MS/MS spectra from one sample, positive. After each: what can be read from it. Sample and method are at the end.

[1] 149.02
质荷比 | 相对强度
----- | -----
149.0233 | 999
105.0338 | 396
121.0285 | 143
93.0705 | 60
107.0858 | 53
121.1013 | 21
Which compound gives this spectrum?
Unknown. Observed at 368 s.

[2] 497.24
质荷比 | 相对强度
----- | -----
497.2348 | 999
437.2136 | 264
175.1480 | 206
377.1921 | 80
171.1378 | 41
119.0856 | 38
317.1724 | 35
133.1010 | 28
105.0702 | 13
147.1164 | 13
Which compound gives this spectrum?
By mass alone: 119.0856 C9H11+, 105.0702 C8H9+. Observed at 369 s.

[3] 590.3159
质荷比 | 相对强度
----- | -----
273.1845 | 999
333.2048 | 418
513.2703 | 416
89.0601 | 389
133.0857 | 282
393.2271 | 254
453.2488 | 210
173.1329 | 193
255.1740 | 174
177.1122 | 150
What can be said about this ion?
By mass alone: 173.1329 C13H17+, 89.0601 C4H9O2+. Often a marker: 89.0601 (polyethylene glycol unit); isomers are possible. Observed at 369 s.

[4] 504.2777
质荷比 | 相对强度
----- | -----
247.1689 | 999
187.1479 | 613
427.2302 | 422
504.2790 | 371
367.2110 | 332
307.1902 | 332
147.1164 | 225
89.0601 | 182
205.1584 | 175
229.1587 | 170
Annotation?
By mass alone: 147.1164 C11H15+, 89.0601 C4H9O2+. Often a marker: 89.0601 (polyethylene glycol unit); isomers are possible. Observed at 370 s.

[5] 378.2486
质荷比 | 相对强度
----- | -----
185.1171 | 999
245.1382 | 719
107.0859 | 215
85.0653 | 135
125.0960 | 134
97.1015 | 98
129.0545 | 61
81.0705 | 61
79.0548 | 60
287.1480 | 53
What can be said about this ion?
By mass alone: 107.0859 C8H11+, 97.1015 C7H13+, 85.0653 C5H9O+, 81.0705 C6H9+, 79.0548 C6H7+. Observed at 370 s.

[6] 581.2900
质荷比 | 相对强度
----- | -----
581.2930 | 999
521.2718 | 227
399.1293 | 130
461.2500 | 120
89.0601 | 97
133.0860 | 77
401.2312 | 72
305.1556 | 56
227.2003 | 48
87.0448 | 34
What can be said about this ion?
By mass alone: 89.0601 C4H9O2+, 87.0448 C4H7O2+. Often a marker: 89.0601 (polyethylene glycol unit); isomers are possible. Observed at 370 s.

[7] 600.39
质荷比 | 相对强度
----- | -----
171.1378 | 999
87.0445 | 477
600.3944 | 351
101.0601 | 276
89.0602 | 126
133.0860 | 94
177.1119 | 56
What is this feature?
By mass alone: 101.0601 C5H9O2+, 89.0602 C4H9O2+, 87.0445 C4H7O2+. Observed at 370 s.

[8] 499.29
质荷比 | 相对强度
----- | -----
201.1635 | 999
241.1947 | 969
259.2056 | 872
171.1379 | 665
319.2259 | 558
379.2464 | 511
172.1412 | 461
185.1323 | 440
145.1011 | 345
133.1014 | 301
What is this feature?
By mass alone: 145.1011 C11H13+. Observed at 371 s.

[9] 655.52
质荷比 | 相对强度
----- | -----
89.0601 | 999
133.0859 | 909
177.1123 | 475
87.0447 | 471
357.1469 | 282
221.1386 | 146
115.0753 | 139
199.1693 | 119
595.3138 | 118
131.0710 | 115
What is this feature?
By mass alone: 131.0710 C6H11O3+, 89.0601 C4H9O2+, 87.0447 C4H7O2+. Often a marker: 89.0601 (polyethylene glycol unit); isomers are possible. Observed at 371 s.

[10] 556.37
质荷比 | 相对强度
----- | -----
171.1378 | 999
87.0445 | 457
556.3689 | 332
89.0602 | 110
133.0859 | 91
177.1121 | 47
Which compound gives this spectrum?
By mass alone: 89.0602 C4H9O2+, 87.0445 C4H7O2+. Observed at 371 s.

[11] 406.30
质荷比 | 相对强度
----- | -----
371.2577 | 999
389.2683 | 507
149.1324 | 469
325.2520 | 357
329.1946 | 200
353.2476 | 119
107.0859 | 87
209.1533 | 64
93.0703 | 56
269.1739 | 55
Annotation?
By mass alone: 149.1324 C11H17+, 107.0859 C8H11+, 93.0703 C7H9+. Observed at 373 s.

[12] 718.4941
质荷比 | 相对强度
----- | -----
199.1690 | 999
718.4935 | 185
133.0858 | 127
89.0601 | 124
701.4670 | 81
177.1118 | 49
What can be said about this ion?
By mass alone: 89.0601 C4H9O2+. Observed at 375 s.

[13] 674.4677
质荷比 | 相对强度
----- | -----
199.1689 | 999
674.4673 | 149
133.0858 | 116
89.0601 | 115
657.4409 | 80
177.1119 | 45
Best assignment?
By mass alone: 89.0601 C4H9O2+. Observed at 375 s.

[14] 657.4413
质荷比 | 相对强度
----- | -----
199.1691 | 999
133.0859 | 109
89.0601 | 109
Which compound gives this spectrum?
By mass alone: 89.0601 C4H9O2+. Observed at 376 s.

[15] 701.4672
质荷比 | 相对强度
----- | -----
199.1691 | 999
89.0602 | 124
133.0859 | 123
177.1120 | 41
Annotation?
By mass alone: 89.0602 C4H9O2+. Observed at 376 s.

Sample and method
Sample origin: Homo sapiens
Instrument: Q Exactive
Method: Q Exactive
Material: feces
Data set: AMG SeedGrant
Repository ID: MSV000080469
